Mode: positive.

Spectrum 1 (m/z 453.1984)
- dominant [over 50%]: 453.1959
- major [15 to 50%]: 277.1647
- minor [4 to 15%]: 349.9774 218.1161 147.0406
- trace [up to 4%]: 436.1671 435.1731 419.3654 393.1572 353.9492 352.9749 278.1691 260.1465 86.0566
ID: Tentative composition C20H29N4O8+. Eluted at 116 s.
Peaks:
  147.0406 C4H7N2O4+
  218.1161 C13H16NO2+
  260.1465 C12H22NO5+
  277.1647 C14H21N4O2+
  436.1671 C20H26N3O8+
  453.1959 C20H29N4O8+ (precursor)
Structure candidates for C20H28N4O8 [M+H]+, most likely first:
  N=C(N)NCCCCNC(=O)C=Cc1ccc(OC2OC(C(=O)O)C(O)C(O)C2O)cc1 (in silico), p=11%
  other, p=89%

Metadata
Organism or sample type: Homo sapiens
Acquired on: maXis
Sample: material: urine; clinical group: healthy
Dataset: DrugMetabolism
MassIVE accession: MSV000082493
